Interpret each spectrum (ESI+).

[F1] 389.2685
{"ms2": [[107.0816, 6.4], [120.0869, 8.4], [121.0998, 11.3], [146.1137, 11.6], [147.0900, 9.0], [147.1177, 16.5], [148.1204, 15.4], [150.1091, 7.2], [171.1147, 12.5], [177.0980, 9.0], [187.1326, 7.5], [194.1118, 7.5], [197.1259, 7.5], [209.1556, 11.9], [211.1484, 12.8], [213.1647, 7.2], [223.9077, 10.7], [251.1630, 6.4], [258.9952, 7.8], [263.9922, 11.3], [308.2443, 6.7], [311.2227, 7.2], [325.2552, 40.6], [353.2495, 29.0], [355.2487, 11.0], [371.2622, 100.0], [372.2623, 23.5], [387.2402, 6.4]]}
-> Ion formula probably C24H37O4+. RT 310 s.

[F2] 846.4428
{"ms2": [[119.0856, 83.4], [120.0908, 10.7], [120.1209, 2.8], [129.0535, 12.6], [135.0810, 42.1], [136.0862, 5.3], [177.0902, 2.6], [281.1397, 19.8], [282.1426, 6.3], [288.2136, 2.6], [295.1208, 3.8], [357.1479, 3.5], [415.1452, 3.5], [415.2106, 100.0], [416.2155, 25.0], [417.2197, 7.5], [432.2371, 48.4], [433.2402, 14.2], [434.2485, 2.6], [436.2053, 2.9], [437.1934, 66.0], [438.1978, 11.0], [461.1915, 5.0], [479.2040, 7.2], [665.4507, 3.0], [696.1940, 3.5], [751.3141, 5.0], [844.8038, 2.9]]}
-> Fragments with one fitting formula: 135.0810 C9H11O+, 119.0856 C9H11+. RT 311 s.

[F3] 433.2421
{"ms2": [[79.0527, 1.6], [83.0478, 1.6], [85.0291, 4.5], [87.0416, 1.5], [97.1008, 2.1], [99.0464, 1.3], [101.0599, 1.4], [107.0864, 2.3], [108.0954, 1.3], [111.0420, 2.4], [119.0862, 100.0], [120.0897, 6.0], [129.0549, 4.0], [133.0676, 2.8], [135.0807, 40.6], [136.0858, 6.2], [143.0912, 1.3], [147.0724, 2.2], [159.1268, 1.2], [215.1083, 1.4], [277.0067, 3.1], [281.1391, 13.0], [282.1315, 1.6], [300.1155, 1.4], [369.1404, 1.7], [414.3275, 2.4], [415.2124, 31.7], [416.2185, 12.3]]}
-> Fragments with one fitting formula: 135.0807 C9H11O+, 119.0862 C9H11+. RT 312 s.

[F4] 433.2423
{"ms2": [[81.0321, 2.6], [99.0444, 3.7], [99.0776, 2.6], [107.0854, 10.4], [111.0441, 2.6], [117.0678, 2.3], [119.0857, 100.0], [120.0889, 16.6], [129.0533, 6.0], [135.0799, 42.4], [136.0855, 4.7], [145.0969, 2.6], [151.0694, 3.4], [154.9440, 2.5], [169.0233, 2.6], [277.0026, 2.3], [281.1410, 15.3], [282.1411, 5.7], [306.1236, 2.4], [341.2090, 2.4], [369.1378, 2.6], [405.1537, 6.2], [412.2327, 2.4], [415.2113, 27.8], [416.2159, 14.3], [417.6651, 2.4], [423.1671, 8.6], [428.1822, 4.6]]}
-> Mass differences fit NH3 to 416.2159. Fragments with one fitting formula: 119.0857 C9H11+, 107.0854 C8H11+. Candidate ion formulas, none certain: C22H33N4O5+ (score 0.22, explains 73%). RT 313 s.

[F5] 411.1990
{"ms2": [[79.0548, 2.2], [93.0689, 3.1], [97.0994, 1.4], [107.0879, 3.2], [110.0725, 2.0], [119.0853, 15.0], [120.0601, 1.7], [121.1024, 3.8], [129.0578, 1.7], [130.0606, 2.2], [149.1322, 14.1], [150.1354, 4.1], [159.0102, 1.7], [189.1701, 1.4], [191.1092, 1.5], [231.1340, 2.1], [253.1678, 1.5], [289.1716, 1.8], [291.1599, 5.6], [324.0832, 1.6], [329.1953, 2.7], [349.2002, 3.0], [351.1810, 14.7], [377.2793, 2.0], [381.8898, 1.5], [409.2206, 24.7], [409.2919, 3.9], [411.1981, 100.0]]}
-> Likely formula C19H32O8 ([M+Na]+, ion C19H32NaO8+). RT 313 s.

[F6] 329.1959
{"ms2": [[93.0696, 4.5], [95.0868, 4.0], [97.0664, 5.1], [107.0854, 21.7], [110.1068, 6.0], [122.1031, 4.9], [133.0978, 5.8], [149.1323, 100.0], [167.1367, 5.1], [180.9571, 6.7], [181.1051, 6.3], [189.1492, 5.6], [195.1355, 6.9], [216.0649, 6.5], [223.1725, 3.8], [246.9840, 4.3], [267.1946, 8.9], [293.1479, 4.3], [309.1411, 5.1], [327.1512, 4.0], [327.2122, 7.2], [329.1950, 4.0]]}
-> Mass differences fit C6H12O6 to 149.1323. The ion is C17H29O6+. A better scan would help confirm this. RT 313 s.

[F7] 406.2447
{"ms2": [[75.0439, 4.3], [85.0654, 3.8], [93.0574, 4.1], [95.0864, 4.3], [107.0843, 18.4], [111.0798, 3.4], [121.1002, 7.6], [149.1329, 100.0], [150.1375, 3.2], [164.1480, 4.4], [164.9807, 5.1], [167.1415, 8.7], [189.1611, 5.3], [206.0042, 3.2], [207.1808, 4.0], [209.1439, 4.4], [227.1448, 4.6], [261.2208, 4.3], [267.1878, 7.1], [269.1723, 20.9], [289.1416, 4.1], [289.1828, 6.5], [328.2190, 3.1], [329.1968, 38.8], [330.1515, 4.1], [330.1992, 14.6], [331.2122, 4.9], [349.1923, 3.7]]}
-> Ion formula probably C19H36NO8+. A better scan would help confirm this. RT 314 s.

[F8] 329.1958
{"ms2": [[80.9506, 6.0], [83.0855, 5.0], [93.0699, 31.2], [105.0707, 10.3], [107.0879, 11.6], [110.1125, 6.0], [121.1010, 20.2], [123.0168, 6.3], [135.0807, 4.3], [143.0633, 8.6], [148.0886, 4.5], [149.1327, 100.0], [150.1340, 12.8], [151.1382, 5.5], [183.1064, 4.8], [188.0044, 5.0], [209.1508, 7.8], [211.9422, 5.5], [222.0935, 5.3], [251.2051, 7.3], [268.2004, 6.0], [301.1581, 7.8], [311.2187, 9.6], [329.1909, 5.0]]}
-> Mass differences fit C6H12O6 to 149.1327. The ion is C17H29O6+. A better scan would help confirm this. RT 315 s.

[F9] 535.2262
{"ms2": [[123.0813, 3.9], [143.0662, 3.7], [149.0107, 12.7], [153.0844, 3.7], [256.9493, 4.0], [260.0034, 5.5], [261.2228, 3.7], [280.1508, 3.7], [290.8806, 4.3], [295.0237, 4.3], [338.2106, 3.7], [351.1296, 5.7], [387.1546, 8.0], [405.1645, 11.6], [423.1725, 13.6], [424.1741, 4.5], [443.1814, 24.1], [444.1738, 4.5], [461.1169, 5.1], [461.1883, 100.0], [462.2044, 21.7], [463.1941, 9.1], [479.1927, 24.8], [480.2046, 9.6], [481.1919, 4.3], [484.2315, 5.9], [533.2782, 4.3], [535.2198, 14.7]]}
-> Candidate ion formulas, none certain: C24H36N2NaO10+ (score 0.11, explains 80%). RT 315 s.

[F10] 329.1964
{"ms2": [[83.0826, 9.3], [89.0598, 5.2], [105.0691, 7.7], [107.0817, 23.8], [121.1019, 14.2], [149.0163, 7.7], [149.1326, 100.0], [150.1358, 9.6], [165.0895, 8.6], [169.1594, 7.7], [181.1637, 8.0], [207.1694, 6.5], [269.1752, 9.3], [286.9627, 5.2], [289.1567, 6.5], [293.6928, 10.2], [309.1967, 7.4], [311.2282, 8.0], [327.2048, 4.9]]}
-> Mass differences fit C6H12O6 to 149.1326. Likely formula C17H28O6 ([M+H]+, ion C17H29O6+). Likely class: Carboxylic acids and derivatives. A better scan would help confirm this. RT 316 s.

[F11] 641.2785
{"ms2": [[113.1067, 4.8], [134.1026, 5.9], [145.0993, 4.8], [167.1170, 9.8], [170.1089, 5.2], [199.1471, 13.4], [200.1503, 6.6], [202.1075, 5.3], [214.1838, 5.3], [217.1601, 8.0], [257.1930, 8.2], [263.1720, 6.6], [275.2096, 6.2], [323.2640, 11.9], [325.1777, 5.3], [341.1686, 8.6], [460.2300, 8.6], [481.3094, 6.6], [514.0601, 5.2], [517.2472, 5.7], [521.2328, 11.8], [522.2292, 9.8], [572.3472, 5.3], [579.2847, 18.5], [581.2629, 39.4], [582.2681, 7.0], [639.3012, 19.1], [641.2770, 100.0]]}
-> Ion formula probably C29H46NaO14+. A better scan would help confirm this. RT 316 s.

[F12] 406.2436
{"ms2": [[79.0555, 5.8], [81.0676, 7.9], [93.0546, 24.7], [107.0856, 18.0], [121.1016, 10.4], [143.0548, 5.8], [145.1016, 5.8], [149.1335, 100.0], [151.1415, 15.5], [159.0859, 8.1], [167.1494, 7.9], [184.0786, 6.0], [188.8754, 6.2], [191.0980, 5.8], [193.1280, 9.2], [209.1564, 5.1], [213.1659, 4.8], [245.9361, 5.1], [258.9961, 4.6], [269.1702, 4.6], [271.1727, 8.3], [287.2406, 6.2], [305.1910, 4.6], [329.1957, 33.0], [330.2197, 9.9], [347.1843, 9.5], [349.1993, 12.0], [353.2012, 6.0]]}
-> Ion formula probably C19H36NO8+. RT 316 s.

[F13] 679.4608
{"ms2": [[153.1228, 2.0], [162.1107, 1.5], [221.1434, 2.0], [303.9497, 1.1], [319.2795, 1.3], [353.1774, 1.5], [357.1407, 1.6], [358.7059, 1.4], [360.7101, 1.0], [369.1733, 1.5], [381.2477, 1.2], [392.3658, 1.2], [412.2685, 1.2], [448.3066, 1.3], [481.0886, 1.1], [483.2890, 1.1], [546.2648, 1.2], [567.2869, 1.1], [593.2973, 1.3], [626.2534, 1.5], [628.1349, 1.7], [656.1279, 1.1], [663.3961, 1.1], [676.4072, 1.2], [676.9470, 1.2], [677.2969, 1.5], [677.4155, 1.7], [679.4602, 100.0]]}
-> Ion formula probably C33H68NaO12+. Another ion of the same compound would help confirm this. RT 317 s.

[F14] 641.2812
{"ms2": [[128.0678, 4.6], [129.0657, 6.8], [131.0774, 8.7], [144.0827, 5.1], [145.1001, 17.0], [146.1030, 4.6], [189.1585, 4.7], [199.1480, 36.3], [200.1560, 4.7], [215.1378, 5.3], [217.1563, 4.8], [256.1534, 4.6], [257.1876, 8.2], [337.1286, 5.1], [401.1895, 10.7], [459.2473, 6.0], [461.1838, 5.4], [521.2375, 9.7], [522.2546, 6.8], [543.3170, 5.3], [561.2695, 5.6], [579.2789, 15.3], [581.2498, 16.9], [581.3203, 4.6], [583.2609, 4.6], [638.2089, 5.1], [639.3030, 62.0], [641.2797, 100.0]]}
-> Ion formula probably C29H46NaO14+. A better scan would help confirm this. RT 317 s.

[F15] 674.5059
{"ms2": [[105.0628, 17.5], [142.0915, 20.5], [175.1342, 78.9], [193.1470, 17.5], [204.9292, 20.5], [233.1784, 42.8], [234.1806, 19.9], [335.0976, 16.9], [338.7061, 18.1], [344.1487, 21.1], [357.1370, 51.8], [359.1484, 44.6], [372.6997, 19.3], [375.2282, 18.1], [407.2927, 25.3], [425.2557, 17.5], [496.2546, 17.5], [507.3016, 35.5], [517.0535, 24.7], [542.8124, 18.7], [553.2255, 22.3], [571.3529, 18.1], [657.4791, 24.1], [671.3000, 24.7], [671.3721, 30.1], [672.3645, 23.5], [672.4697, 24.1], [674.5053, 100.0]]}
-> Mass differences fit NH3 to 657.4791. Ion formula probably C33H72NO12+. A better scan would help confirm this. RT 318 s.

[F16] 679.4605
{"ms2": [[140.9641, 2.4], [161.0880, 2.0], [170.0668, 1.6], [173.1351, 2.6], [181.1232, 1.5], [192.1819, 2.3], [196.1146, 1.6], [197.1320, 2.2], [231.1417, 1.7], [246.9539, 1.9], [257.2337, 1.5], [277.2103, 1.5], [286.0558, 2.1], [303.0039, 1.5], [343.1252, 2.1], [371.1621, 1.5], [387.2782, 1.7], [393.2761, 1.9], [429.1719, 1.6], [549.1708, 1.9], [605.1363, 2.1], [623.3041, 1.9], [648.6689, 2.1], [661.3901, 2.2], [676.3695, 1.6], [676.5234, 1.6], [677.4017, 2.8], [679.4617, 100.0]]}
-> Ion formula probably C33H68NaO12+. Another ion of the same compound would help confirm this. RT 318 s.

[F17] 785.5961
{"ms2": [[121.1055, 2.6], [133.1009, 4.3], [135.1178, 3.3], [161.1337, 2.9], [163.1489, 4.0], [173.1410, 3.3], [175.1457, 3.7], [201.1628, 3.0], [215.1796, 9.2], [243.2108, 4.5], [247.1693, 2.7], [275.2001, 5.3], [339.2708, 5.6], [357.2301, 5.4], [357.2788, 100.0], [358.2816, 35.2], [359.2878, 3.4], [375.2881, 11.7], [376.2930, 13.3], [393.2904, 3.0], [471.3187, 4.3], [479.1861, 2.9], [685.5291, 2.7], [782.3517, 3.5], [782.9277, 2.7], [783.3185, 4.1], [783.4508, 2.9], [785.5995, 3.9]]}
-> Ion formula probably C48H81O8+. RT 319 s.

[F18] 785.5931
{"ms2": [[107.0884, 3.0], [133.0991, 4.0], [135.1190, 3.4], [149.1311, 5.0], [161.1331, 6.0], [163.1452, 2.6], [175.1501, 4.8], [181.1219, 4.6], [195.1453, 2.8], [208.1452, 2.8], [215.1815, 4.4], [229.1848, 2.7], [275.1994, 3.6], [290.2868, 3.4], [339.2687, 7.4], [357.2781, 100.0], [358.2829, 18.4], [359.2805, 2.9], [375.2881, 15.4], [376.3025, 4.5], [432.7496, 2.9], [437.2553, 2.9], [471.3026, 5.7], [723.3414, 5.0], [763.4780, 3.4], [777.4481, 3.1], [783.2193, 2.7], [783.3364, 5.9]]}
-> The ion is C48H81O8+. A better scan would help confirm this. RT 319 s.

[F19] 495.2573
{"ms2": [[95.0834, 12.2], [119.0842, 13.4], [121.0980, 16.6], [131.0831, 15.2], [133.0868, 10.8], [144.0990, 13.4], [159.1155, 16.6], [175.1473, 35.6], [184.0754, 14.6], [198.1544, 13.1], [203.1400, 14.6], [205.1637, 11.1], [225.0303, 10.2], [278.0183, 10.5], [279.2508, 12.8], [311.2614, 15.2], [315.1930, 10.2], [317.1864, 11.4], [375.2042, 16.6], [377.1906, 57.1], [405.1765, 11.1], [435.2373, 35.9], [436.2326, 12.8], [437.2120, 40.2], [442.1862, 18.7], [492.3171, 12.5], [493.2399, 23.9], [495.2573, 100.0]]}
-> Mass differences fit C2H4O2 to 435.2373, C6H12O6 to 315.1930. Ion formula probably C24H40NaO9+. A better scan would help confirm this. RT 321 s.

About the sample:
Sample origin: Homo sapiens
Instrument: maXis impact HD
Extract: 90% ethanol-water
Method: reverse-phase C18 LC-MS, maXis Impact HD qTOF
Material: stool (fecal swab)
Title: American Gut Phase 1 - Metabolomics
Accession: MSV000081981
